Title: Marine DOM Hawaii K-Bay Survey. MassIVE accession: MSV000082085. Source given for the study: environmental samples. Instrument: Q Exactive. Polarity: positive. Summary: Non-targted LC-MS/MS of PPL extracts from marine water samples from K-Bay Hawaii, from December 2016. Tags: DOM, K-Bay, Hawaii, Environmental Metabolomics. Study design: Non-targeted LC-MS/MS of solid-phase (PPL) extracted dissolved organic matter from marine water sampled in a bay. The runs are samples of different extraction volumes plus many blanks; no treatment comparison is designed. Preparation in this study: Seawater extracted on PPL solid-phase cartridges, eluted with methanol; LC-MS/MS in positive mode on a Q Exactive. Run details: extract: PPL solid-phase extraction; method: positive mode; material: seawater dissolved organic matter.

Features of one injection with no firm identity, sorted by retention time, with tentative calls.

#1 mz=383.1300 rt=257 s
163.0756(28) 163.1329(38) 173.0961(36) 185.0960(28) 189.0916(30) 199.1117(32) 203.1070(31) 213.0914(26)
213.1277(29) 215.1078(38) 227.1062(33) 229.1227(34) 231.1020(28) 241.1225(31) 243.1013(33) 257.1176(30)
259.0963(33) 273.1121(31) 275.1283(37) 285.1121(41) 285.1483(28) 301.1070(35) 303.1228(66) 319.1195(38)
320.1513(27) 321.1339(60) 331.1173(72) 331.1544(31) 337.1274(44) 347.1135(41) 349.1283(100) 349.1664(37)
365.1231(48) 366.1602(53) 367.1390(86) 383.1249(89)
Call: Likely calcium adduct ion: CaC16H27N2O4S+. Estimated probability 0.70.

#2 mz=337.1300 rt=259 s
107.0857(17)(C8H11+) 109.0651(13)(C7H9O+) 113.0599(14)(C6H9O2+) 124.0760(14) 157.1014(16)(C12H13+ loss of C5H8O7) 159.1178(14)(C12H15+ loss of C5H6O7) 161.0963(16)(C11H13O+ loss of C6H8O6) 173.0964(17)(C12H13O+ loss of C5H8O6)
175.1123(13)(C12H15O+ loss of C5H6O6) 177.0911(14)(C11H13O2+ loss of C6H8O5) 185.0966(19)(C13H13O+ loss of C4H8O6) 187.1121(18)(C13H15O+ loss of C4H6O6) 189.0914(15)(C12H13O2+ loss of C5H8O5) 199.1123(16)(C14H15O+ loss of C3H6O6) 203.1071(17)(C13H15O2+ loss of C4H6O5) 213.0912(15)(C14H13O2+ loss of C3H8O5)
213.1276(13)(C15H17O+ loss of C2H4O6) 217.1236(13)(C14H17O2+ loss of C3H4O5) 227.1076(17)(C15H15O2+ loss of C2H6O5) 231.1024(13)(C14H15O3+ loss of C3H6O4) 232.0976(13) 245.1181(16)(C15H17O3+ loss of C2H4O4) 259.0972(16)(C15H15O4+ loss of C2H6O3) 273.1125(23)(C16H17O4+ loss of CH2O2 + H2O)
274.1099(17) 291.1263(20) 292.1199(17) 292.1551(14) 301.1085(17)(C17H17O5+ loss of 2 H2O) 301.1435(14) 319.1191(25)(C17H19O6+ loss of H2O) 319.1528(22)
320.1135(23) 320.1508(44) 321.1357(19) 337.1283(100)(precursor)
Call: Tentative composition C17H21O7+. A better scan would help confirm this. Estimated probability 0.75.

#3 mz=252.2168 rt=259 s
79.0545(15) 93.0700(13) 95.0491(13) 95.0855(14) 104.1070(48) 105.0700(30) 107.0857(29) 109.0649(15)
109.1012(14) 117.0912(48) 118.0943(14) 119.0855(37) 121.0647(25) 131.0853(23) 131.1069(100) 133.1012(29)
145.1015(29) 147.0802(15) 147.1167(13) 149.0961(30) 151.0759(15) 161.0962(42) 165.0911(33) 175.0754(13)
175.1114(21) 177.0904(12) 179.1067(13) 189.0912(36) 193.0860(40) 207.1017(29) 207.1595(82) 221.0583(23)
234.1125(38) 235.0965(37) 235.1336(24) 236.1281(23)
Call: Tentative composition C12H30NO4+. A better scan would help confirm this.

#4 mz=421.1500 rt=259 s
83.0494(6)(C5H7O+) 95.0491(5)(C6H7O+) 95.0858(4)(C7H11+) 149.0962(5)(C10H13O+) 197.0951(9)(C14H13O+) 201.0914(5)(C13H13O2+) 209.1323(5)(C16H17+) 223.1118(5)(C16H15O+ loss of C5H10O8)
225.1284(4)(C16H17O+ loss of C5H8O8) 227.1071(4)(C15H15O2+ loss of C6H10O7) 229.1223(5)(C15H17O2+ loss of C6H8O7) 239.1075(4)(C16H15O2+ loss of C5H10O7) 241.1228(6)(C16H17O2+ loss of C5H8O7) 253.1224(5)(C17H17O2+ loss of C4H8O7) 297.1483(9)(C19H21O3+ loss of C2H4O6) 311.1267(10)(C19H19O4+ loss of C2H6O5)
313.1445(5)(C19H21O4+ loss of C2H4O5) 315.1232(8)(C18H19O5+ loss of C3H6O4) 339.1225(5)(C20H19O5+ loss of CH6O4) 357.1345(11)(C20H21O6+ loss of CH2O2 + H2O) 357.1732(5) 358.1331(5) 363.1993(40) 364.2027(13)
375.1463(5)(C20H23O7+ loss of CH2O2) 376.1411(9) 377.1638(6) 385.1266(6)(C21H21O7+ loss of 2 H2O) 386.1646(5) 387.1471(5) 389.1282(5) 403.1414(16)(C21H23O8+ loss of H2O)
404.1335(12) 404.1741(16) 405.1563(11) 421.1490(100)(precursor)
Call: Tentative composition C21H25O9+. Estimated probability 0.59.

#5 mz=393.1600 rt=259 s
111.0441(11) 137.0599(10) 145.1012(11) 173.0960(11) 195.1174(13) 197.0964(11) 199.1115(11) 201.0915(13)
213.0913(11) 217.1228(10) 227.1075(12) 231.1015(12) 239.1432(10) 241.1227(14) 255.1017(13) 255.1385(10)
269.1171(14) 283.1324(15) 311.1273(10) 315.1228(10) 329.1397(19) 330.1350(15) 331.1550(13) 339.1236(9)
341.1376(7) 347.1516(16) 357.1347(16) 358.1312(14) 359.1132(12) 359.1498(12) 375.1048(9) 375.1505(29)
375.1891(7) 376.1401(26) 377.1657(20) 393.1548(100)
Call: Mass differences fit H2O to 375.1505. Low-mass fragments fit 145.1012 C11H13+.

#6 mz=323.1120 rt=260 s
105.0702(21)(C8H9+) 107.0857(19)(C8H11+) 119.0856(21)(C9H11+) 124.0758(21) 133.1013(19)(C10H13+ loss of C6H6O7) 157.1017(25)(C12H13+ loss of C4H6O7) 159.1168(23)(C12H15+ loss of C4H4O7) 161.0966(19)(C11H13O+ loss of C5H6O6)
171.1173(21)(C13H15+ loss of C3H4O7) 173.0958(21)(C12H13O+ loss of C4H6O6) 175.0754(19)(C11H11O2+ loss of C5H8O5) 175.1119(23)(C12H15O+ loss of C4H4O6) 185.0961(19)(C13H13O+ loss of C3H6O6) 187.1116(24)(C13H15O+ loss of C3H4O6) 189.0915(27)(C12H13O2+ loss of C4H6O5) 203.1067(22)(C13H15O2+ loss of C3H4O5)
213.1281(20) 215.1072(20)(C14H15O2+ loss of C2H4O5) 217.1228(28)(C14H17O2+ loss of C2H2O5) 231.1015(20)(C14H15O3+ loss of C2H4O4) 233.1173(19)(C14H17O3+ loss of C2H2O4) 245.1192(20) 259.1311(35) 260.1301(26)
277.1093(26) 277.1443(19) 278.1400(35) 287.1294(20) 288.1233(23) 291.1334(21) 305.1058(30) 305.1422(40)
306.0982(21) 306.1354(53) 307.1218(22) 323.1129(100)(precursor)
Call: Tentative composition C16H19O7+. A better scan would help confirm this. Estimated probability 0.80.

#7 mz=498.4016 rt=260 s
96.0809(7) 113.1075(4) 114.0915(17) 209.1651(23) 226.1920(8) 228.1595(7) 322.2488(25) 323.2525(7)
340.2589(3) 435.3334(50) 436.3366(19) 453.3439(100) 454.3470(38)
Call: Mass differences fit C2H7N to 453.3439. Low-mass fragments fit 96.0809 C6H10N+.

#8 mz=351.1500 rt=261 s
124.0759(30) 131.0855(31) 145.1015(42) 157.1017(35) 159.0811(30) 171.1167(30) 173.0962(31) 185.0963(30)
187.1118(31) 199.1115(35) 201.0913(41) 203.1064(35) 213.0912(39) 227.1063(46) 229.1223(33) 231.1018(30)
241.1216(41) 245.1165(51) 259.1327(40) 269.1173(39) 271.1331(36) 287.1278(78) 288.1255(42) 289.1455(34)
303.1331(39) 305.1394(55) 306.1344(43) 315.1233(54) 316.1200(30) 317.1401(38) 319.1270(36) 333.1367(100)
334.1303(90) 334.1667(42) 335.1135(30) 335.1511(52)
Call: Likely calcium adduct ion: CaC14H31O5S+. Estimated probability 0.57.

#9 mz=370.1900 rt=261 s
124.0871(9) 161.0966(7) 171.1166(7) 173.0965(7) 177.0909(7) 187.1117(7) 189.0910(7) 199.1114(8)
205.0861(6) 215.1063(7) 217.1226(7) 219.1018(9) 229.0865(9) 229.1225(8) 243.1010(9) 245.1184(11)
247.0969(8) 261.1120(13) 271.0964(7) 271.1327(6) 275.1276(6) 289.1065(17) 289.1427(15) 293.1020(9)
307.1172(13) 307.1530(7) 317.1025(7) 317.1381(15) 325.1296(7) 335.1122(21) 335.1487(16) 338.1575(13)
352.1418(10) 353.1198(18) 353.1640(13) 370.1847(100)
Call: Likely metal adduct ion. Estimated probability 0.59.

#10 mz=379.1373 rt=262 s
157.1018(12)(C12H13+) 159.0806(11)(C11H11O+) 173.0964(12)(C12H13O+) 185.0965(10)(C13H13O+ loss of C6H10O7) 197.0961(11)(C14H13O+ loss of C5H10O7) 201.0909(10)(C13H13O2+ loss of C6H10O6) 213.0921(11)(C14H13O2+ loss of C5H10O6) 227.1075(13)(C15H15O2+ loss of C4H8O6)
229.1227(11)(C15H17O2+ loss of C4H6O6) 241.0865(11)(C15H13O3+ loss of C4H10O5) 241.1235(15)(C16H17O2+ loss of C3H6O6) 243.1387(9)(C16H19O2+ loss of C3H4O6) 255.1385(12)(C17H19O2+ loss of C2H4O6) 269.1171(11)(C17H17O3+ loss of C2H6O5) 287.1284(10)(C17H19O4+ loss of C2H4O4) 297.1118(12)(C18H17O4+ loss of CH6O4)
301.1076(11)(C17H17O5+ loss of C2H6O3) 303.1311(11) 315.1223(20)(C18H19O5+ loss of CH2O2 + H2O) 315.1594(10) 316.1202(12) 317.1408(11) 333.1354(20)(C18H21O6+ loss of CH2O2) 334.1309(10)
334.1662(14) 343.1190(12)(C19H19O6+ loss of 2 H2O) 343.1559(10) 344.1144(10) 344.1514(10) 348.1463(11) 361.1278(21)(C19H21O7+ loss of H2O) 361.1688(12)
362.1227(17) 362.1645(17) 363.1482(15) 379.1385(100)(precursor)
Call: Tentative composition C19H23O8+. A better scan would help confirm this. Estimated probability 0.82.

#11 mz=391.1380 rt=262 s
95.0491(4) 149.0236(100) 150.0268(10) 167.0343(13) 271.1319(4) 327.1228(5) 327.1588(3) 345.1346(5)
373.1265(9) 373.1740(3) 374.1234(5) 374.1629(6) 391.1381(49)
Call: Candidate ion formulas, none certain: C20H23O8+, score 0.84. If right, neutral C20H22O8, [M+H]+. If C20H23O8+: fragment formulas: 373.1265 C20H21O7+, 345.1346 C19H21O6+, 327.1228 C19H19O5+, 167.0343 C8H7O4+, 149.0236 C8H5O3+, 95.0491 C6H7O+.

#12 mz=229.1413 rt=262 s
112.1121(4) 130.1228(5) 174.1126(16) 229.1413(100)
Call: Tentative composition C10H22NaO4+. This ion alone may not settle the call.

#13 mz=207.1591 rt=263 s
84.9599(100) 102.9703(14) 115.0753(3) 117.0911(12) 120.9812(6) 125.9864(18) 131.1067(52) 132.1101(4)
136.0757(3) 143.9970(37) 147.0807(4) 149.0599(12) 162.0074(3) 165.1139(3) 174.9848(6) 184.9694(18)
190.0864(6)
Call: Ion C10H23O4+, likely [M+H]+ of C10H22O4; structure open. Much of the strong signal is not assigned to this ion.

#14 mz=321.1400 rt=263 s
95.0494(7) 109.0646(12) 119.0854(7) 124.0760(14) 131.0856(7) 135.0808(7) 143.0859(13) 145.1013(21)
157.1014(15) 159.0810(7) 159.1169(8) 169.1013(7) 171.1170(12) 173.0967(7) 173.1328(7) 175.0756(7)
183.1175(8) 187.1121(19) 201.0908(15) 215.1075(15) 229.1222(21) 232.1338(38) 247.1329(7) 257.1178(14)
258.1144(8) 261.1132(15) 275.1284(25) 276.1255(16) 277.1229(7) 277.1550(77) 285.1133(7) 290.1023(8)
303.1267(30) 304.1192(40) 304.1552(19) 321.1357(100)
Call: Likely calcium adduct ion: CaC11H27N3O3S+. Estimated probability 0.53.

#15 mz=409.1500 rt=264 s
83.0493(19)(C5H7O+) 159.0804(18)(C11H11O+) 173.0963(18)(C12H13O+) 187.0752(20)(C12H11O2+) 199.1115(21)(C14H15O+) 201.0914(19)(C13H13O2+) 215.1067(21)(C14H15O2+ loss of C6H10O7) 225.1280(19)(C16H17O+ loss of C4H8O8)
227.1068(22)(C15H15O2+ loss of C5H10O7) 229.1223(23)(C15H17O2+ loss of C5H8O7) 239.1063(21)(C16H15O2+ loss of C4H10O7) 241.0857(22)(C15H13O3+ loss of C5H12O6) 253.1225(18)(C17H17O2+ loss of C3H8O7) 255.1376(25)(C17H19O2+ loss of C3H6O7) 257.1176(20)(C16H17O3+ loss of C4H8O6) 283.1324(22)(C18H19O3+ loss of C2H6O6)
285.1116(22)(C17H17O4+ loss of C3H8O5) 299.1278(26)(C18H19O4+ loss of C2H6O5) 301.1425(22)(C18H21O4+ loss of C2H4O5) 311.1271(20)(C19H19O4+ loss of CH6O5) 327.1222(23)(C19H19O5+ loss of CH6O4) 329.1393(30)(C19H21O5+ loss of CH4O4) 345.1349(40)(C19H21O6+ loss of CH2O2 + H2O) 346.1318(21)
347.1504(30)(C19H23O6+ loss of CH2O3) 357.1346(23) 363.1446(24)(C19H23O7+ loss of CH2O2) 364.1408(20) 373.1257(31) 374.1286(22) 375.1445(44) 391.1377(48)(C20H23O8+ loss of H2O)
392.1293(38) 392.1754(22) 393.1581(37) 409.1477(100)(precursor)
Call: Tentative composition C20H25O9+. A better scan would help confirm this. Estimated probability 0.80.
Possible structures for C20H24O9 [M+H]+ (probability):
Eurycomanone, C=C1C(O)C2(O)OCC34C(CC5C(C)=CC(=O)C(O)C5(C)C23)OC(=O)C(O)C14O 0.24
other 0.76

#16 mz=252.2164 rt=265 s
104.1073(10) 107.0473(9) 107.0857(6)(C8H11+ loss of C4H19NO4) 117.0911(50)(C6H13O2+ loss of C6H17NO2) 118.0946(24) 119.0856(6)(C9H11+ loss of C3H19NO4) 121.0649(7) 121.1013(7)(C9H13+ loss of C3H17NO4)
123.0804(4) 131.1068(100)(C7H15O2+ loss of C5H15NO2) 132.1104(8) 133.0653(4) 133.1016(8)(C10H13+ loss of C2H17NO4) 135.0806(4) 147.0809(13) 149.0961(4)
161.0967(9) 165.0910(8) 175.1123(4) 175.1326(7)(C9H19O3+ loss of C3H11NO) 177.0902(6) 179.1065(7) 189.0912(11) 189.1271(4)
189.1484(4) 193.0856(9) 207.1012(15) 207.1591(69)(C10H23O4+ loss of C2H7N) 208.1620(13) 220.0969(6) 221.0570(6) 221.0782(5)
234.1128(9) 235.0962(10) 235.1335(7) 252.2177(7)(precursor)
Call: Ion C12H30NO4+, likely [M+NH4]+ of C12H26O4; structure open. Likely class: Organooxygen compounds. A better scan would help confirm this. Estimated probability 0.77.
